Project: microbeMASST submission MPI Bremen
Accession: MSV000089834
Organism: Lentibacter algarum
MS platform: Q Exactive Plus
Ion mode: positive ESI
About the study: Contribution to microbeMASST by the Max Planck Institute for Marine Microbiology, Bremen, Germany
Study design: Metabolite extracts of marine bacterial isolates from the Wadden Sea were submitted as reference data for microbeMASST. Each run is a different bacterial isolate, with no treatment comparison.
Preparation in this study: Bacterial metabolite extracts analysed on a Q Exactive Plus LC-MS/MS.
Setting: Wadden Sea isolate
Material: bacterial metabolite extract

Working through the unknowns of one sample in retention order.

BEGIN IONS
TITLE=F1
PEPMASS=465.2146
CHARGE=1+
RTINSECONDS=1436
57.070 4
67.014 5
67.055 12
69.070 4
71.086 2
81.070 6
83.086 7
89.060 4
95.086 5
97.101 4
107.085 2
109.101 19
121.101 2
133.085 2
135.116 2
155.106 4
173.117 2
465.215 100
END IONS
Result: Fragments with one fitting formula: 135.116 C10H15+, 121.101 C9H13+, 109.101 C8H13+, 107.085 C8H11+, 97.101 C7H13+, 95.086 C7H11+, 89.060 C4H9O2+, 83.086 C6H11+, 81.070 C6H9+, 71.086 C5H11+, 69.070 C5H9+, 67.055 C5H7+, 57.070 C4H9+. Commonly read as 89.060 (polyethylene glycol unit), though other structures fit. Ranked ion formulas (unconfirmed): C30H29N2O3+ 0.49. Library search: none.

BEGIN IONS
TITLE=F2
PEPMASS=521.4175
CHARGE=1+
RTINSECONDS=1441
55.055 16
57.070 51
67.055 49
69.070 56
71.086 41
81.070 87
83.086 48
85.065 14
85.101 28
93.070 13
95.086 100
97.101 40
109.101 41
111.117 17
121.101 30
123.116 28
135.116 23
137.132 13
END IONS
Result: Best ion formula, uncertain: C32H57O5+.
Annotated peaks: 137.132 = C10H17+; 135.116 = C10H15+; 123.116 = C9H15+; 121.101 = C9H13+; 111.117 = C8H15+; 109.101 = C8H13+; 97.101 = C7H13+; 95.086 = C7H11+; 93.070 = C7H9+; 85.101 = C6H13+; 85.065 = C5H9O+; 83.086 = C6H11+; 81.070 = C6H9+; 71.086 = C5H11+; 69.070 = C5H9+; 67.055 = C5H7+; 57.070 = C4H9+; 55.055 = C4H7+

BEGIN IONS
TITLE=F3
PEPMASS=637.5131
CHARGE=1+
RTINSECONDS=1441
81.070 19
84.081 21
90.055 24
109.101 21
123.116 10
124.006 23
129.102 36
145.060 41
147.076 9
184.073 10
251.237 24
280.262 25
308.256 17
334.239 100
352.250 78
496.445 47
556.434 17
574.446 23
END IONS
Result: Best ion formula, uncertain: C37H69N2O6+. A better scan would help confirm this.
Annotated peaks: 574.446 = C35H60NO5+; 556.434 = C35H58NO4+; 334.239 = C23H30N2+•; 280.262 = C18H34NO+; 251.237 = C17H31O+; 147.076 = C5H11N2O3+; 145.060 = C5H9N2O3+; 129.102 = C6H13N2O+; 123.116 = C9H15+; 109.101 = C8H13+; 90.055 = C3H8NO2+; 84.081 = C5H10N+; 81.070 = C6H9+

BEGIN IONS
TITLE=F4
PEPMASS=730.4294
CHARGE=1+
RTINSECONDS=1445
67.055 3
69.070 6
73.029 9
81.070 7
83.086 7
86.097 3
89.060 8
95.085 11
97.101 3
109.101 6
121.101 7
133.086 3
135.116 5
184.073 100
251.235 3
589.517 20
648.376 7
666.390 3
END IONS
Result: Fragments with one fitting formula: 121.101 C9H13+, 109.101 C8H13+, 95.085 C7H11+, 89.060 C4H9O2+, 83.086 C6H11+, 81.070 C6H9+, 73.029 C3H5O2+, 69.070 C5H9+. No confident formula. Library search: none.

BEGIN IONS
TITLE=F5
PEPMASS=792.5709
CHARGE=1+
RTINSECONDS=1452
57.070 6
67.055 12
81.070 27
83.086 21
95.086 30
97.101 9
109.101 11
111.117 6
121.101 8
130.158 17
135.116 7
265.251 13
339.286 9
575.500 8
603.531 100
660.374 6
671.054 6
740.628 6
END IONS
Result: Composition C42H83NO10P+; not identified further. Class: Glycerophospholipids.
Annotated peaks: 265.251 = C18H33O+; 135.116 = C10H15+; 121.101 = C9H13+; 111.117 = C8H15+; 109.101 = C8H13+; 97.101 = C7H13+; 95.086 = C7H11+; 83.086 = C6H11+; 81.070 = C6H9+; 67.055 = C5H7+; 57.070 = C4H9+

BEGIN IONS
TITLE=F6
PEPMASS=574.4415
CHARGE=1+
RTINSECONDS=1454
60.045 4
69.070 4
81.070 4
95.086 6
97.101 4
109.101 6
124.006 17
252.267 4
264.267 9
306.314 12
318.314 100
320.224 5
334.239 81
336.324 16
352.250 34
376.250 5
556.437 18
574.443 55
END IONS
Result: Composition C33H61NNaO5+; not identified further. This ion alone may not settle the call.

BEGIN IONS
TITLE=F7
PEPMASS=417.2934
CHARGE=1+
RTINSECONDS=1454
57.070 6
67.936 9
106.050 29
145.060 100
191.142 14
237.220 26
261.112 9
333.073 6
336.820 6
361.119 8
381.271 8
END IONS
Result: Best ion formula, uncertain: C21H41N2O6+.
Annotated peaks: 237.220 = C16H29O+; 191.142 = C13H19O+; 145.060 = C5H9N2O3+; 106.050 = C3H8NO3+; 57.070 = C4H9+
Candidates for C21H40N2O6 [M+H]+, with the chance of each: CCCCCCCCCCCCCC(O)CC(=O)NCC(=O)NC(CO)C(=O)O (in silico): 14%; not listed: 86%

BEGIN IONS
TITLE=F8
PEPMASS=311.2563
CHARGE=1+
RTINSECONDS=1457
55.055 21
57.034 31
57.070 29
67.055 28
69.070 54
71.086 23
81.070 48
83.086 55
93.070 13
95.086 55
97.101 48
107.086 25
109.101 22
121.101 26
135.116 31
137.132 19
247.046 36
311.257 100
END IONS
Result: Tentatively the lipid MG 16:1 (C19H36O4, [M+H-H2O]+).
Annotated peaks: 311.257 = precursor; 137.132 = C10H17+; 135.116 = C10H15+; 121.101 = C9H13+; 109.101 = C8H13+; 107.086 = C8H11+; 97.101 = C7H13+; 95.086 = C7H11+; 93.070 = C7H9+; 83.086 = C6H11+; 81.070 = C6H9+; 71.086 = C5H11+; 69.070 = C5H9+; 67.055 = C5H7+; 57.070 = C4H9+; 57.034 = C3H5O+; 55.055 = C4H7+

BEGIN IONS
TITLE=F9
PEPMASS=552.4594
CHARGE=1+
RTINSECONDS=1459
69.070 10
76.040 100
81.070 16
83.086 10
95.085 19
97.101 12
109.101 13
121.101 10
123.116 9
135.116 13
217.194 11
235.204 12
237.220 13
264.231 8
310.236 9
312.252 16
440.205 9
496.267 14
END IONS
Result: C33H62NO5+; most likely C33H61NO5 as [M+H]+. No structure assigned.
Annotated peaks: 312.252 = C18H34NO3+; 310.236 = C18H32NO3+; 264.231 = C17H30NO+; 237.220 = C16H29O+; 217.194 = C16H25+; 135.116 = C10H15+; 123.116 = C9H15+; 121.101 = C9H13+; 109.101 = C8H13+; 97.101 = C7H13+; 95.085 = C7H11+; 83.086 = C6H11+; 81.070 = C6H9+; 76.040 = C2H6NO2+; 69.070 = C5H9+
Candidates for C33H61NO5 [M+H]+, with the chance of each: CC(C)CCCCCCCC=CCCC(=O)OC(CCCCCCCCCCC(C)C)CC(=O)NCC(=O)O: 18%; 2-[8-[(Z)-pentadec-9-enoyl]oxyhexadecanoylamino]acetic acid, CCCCCC=CCCCCCCCC(=O)OC(CCCCCCCC)CCCCCCC(=O)NCC(=O)O: 6%; 2-[8-[(Z)-hexadec-9-enoyl]oxypentadecanoylamino]acetic acid, CCCCCCC=CCCCCCCCC(=O)OC(CCCCCCC)CCCCCCC(=O)NCC(=O)O: 3%; not listed: 73%

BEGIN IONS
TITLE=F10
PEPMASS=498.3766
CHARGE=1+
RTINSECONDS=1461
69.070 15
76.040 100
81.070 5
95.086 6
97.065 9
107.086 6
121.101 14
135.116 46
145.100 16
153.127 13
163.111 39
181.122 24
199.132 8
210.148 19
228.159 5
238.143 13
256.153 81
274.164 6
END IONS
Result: C28H52NO6+; most likely C28H51NO6 as [M+H]+. No structure assigned.
Annotated peaks: 274.164 = C13H24NO5+; 256.153 = C13H22NO4+; 238.143 = C13H20NO3+; 228.159 = C12H22NO3+; 210.148 = C12H20NO2+; 199.132 = C11H19O3+; 181.122 = C11H17O2+; 163.111 = C11H15O+; 153.127 = C10H17O+; 145.100 = C11H13+; 135.116 = C10H15+; 121.101 = C9H13+; 107.086 = C8H11+; 97.065 = C6H9O+; 95.086 = C7H11+; 81.070 = C6H9+; 76.040 = C2H6NO2+; 69.070 = C5H9+

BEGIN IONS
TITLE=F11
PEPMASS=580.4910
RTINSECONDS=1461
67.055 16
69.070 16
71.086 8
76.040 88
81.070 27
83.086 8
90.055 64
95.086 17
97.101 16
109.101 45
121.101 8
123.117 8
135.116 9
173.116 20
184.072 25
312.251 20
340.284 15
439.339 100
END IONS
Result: [M+H]+ of C35H65NO5; a weak lead is 2-[9-[(Z)-hexadec-9-enoyl]oxyheptadecanoylamino]acetic acid, CCCCCCC=CCCCCCCCC(=O)OC(CCCCCCCC)CCCCCCCC(=O)NCC(=O)O or something close to it.
Annotated peaks: 439.339 = C26H47O5+; 340.284 = C20H38NO3+; 184.072 = C9H12O4+•; 173.116 = C9H17O3+; 135.116 = C10H15+; 123.117 = C9H15+; 121.101 = C9H13+; 109.101 = C8H13+; 97.101 = C7H13+; 95.086 = C7H11+; 90.055 = C3H8NO2+; 83.086 = C6H11+; 81.070 = C6H9+; 76.040 = C2H6NO2+; 71.086 = C5H11+; 69.070 = C5H9+; 67.055 = C5H7+
Candidates for C35H65NO5 [M+H]+, with the chance of each: 2-[9-[(Z)-hexadec-9-enoyl]oxyheptadecanoylamino]acetic acid, CCCCCCC=CCCCCCCCC(=O)OC(CCCCCCCC)CCCCCCCC(=O)NCC(=O)O: 11%; 2-[8-[(Z)-heptadec-9-enoyl]oxyhexadecanoylamino]acetic acid, CCCCCCCC=CCCCCCCCC(=O)OC(CCCCCCCC)CCCCCCC(=O)NCC(=O)O: 7%; not listed: 82%

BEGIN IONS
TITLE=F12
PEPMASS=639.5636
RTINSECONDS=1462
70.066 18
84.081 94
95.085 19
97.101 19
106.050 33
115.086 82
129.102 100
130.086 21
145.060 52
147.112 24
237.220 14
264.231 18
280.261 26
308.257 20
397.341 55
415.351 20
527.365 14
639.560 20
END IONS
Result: [M+H]+ of C38H74N2O5; a weak lead is 5-amino-2-(9-tridecanoyloxyicosanoylamino)pentanoic acid, CCCCCCCCCCCCC(=O)OC(CCCCCCCCCCC)CCCCCCCC(=O)NC(CCCN)C(=O)O or something close to it. Class: Carboxylic acids and derivatives.
Annotated peaks: 639.560 = precursor; 415.351 = C23H47N2O4+; 397.341 = C23H45N2O3+; 308.257 = C19H34NO2+; 264.231 = C17H30NO+; 237.220 = C16H29O+; 147.112 = C6H15N2O2+; 145.060 = C5H9N2O3+; 130.086 = C6H12NO2+; 129.102 = C6H13N2O+; 115.086 = C5H11N2O+; 106.050 = C3H8NO3+; 97.101 = C7H13+; 95.085 = C7H11+; 84.081 = C5H10N+; 70.066 = C4H8N+

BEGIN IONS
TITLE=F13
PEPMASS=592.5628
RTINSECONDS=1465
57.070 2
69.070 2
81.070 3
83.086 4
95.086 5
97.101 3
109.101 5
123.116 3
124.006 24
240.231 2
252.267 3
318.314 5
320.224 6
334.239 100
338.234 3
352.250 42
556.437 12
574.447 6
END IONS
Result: Best ion formula, uncertain: C38H74NO3+. Some main peaks are unassigned, so the spectrum may be mixed.

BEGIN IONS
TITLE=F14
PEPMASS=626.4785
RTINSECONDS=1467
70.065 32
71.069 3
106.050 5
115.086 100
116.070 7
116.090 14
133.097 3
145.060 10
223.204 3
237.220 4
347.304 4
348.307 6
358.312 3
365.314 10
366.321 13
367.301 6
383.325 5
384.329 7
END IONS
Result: [M+H]+ of C35H64N2O7; a weak lead is CCCC=CCCCCCCCC(=O)OC(CCCCCCCC)CCCCCCCC(=O)NCC(=O)NC(CO)C(=O)O or something close to it. The selected precursor is its M+1 isotope peak.

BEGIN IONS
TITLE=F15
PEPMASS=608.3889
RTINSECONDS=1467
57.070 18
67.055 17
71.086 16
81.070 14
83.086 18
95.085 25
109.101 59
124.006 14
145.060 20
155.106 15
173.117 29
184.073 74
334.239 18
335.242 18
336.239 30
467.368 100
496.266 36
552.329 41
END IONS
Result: Composition C30H59NO9P+; not identified further. Class: Glycerophospholipids.
Annotated peaks: 552.329 = C26H51NO9P+; 496.266 = C22H43NO9P+; 336.239 = C16H34NO6+; 335.242 = C17H35O6+; 184.073 = C5H15NO4P+; 173.117 = C9H17O3+; 155.106 = C9H15O2+; 109.101 = C8H13+; 95.085 = C7H11+; 83.086 = C6H11+; 81.070 = C6H9+; 71.086 = C5H11+; 67.055 = C5H7+; 57.070 = C4H9+

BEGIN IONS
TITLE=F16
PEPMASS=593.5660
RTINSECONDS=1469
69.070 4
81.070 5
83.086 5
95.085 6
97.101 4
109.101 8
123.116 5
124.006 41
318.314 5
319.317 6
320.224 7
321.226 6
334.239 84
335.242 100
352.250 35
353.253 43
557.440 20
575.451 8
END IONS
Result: Fragments with one fitting formula: 109.101 C8H13+, 95.085 C7H11+, 81.070 C6H9+. No confident formula. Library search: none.

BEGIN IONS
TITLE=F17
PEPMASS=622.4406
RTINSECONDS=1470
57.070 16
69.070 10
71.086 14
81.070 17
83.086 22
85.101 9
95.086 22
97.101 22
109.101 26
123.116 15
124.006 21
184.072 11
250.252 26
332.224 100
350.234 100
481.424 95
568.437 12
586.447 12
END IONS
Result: Composition C32H65NO8P+; not identified further.
Annotated peaks: 481.424 = C30H57O4+; 250.252 = C17H32N+; 184.072 = C5H15NO4P+; 123.116 = C9H15+; 109.101 = C8H13+; 97.101 = C7H13+; 95.086 = C7H11+; 85.101 = C6H13+; 83.086 = C6H11+; 81.070 = C6H9+; 71.086 = C5H11+; 69.070 = C5H9+; 57.070 = C4H9+

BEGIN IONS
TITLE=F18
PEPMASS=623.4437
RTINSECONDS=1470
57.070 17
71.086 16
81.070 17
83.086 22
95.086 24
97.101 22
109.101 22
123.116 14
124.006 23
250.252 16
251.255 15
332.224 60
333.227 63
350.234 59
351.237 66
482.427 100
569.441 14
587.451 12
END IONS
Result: Composition C32H65NO8P+; not identified further. The selected precursor is its M+1 isotope peak.

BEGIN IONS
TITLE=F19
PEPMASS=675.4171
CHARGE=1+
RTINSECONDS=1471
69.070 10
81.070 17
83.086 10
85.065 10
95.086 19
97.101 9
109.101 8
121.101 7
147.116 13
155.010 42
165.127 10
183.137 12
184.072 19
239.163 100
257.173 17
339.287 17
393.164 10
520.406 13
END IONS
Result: Fragments with one fitting formula: 165.127 C11H17O+, 147.116 C11H15+, 121.101 C9H13+, 109.101 C8H13+, 97.101 C7H13+, 95.086 C7H11+, 85.065 C5H9O+, 83.086 C6H11+, 81.070 C6H9+, 69.070 C5H9+. No confident formula. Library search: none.

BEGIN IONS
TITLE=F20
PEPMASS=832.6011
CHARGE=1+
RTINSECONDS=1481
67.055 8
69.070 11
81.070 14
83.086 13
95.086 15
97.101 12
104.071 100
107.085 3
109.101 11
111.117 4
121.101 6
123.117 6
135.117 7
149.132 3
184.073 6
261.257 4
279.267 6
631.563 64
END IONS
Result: Fragments with one fitting formula: 135.117 C10H15+, 123.117 C9H15+, 121.101 C9H13+, 109.101 C8H13+, 104.071 C4H10NO2+, 97.101 C7H13+, 95.086 C7H11+, 83.086 C6H11+, 81.070 C6H9+, 69.070 C5H9+, 67.055 C5H7+. No confident formula. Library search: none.

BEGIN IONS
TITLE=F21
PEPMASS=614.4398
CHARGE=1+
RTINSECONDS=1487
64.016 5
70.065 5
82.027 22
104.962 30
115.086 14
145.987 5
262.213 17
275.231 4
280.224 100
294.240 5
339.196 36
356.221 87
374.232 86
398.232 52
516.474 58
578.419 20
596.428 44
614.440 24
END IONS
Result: Best ion formula, uncertain: C32H65NNaO6S+.
Annotated peaks: 614.440 = precursor; 516.474 = C32H63NNaO2+; 398.232 = C19H37NNaO4S+; 374.232 = C17H37NNaO4S+; 356.221 = C17H35NNaO3S+; 339.196 = C17H32NaO3S+; 294.240 = C16H33NNaO2+; 280.224 = C15H31NNaO2+; 262.213 = C15H29NNaO+; 145.987 = C2H5NNaO3S+; 104.962 = H2NaO3S+; 82.027 = C2H5NNaO+; 70.065 = C4H8N+; 64.016 = C2H3NNa+
Candidates for C32H65NO6S [M+Na]+, with the chance of each: CC(C)CCCCCCCCCCCC(O)C(CS(=O)(=O)O)NC(=O)C(O)CCCCCCCCCCC(C)C: 19%; not listed: 81%

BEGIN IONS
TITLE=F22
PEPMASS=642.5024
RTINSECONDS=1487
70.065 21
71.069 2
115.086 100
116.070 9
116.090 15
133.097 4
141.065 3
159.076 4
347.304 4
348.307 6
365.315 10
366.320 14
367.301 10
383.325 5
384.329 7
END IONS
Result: Best ion formula, uncertain: C35H68N3O7+. This ion alone may not settle the call.
Annotated peaks: 383.325 = C22H43N2O3+; 365.315 = C22H41N2O2+; 347.304 = C22H39N2O+; 116.070 = C5H10NO2+; 115.086 = C5H11N2O+; 70.065 = C4H8N+

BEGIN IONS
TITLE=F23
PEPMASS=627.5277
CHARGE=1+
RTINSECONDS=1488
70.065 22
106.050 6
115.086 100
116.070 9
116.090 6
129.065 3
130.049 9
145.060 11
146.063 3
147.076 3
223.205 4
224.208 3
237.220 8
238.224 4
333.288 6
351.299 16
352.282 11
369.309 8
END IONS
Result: C36H71N2O6+; most likely C36H70N2O6 as [M+H]+. No structure assigned.
Annotated peaks: 351.299 = C21H39N2O2+; 333.288 = C21H37N2O+; 223.205 = C15H27O+; 145.060 = C5H9N2O3+; 130.049 = C5H8NO3+; 116.070 = C5H10NO2+; 115.086 = C5H11N2O+; 106.050 = C3H8NO3+; 70.065 = C4H8N+

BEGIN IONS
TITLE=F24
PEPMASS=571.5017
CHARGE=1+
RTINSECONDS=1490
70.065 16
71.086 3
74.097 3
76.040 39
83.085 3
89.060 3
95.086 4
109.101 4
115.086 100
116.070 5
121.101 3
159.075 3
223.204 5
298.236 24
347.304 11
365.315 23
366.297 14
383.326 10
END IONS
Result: Fragments with one fitting formula: 115.086 C5H11N2O+, 76.040 C2H6NO2+, 70.065 C4H8N+. Commonly read as 70.065 (proline immonium), though other structures fit. Ranked ion formulas (unconfirmed): C33H67N2O5+ 0.44. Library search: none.

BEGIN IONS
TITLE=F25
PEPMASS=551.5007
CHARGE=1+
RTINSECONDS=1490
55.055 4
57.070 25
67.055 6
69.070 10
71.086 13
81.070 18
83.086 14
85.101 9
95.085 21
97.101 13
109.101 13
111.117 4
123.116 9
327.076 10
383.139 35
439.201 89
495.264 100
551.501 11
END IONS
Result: Composition C35H67O4+; not identified further. Some main peaks are unassigned, so the spectrum may be mixed.
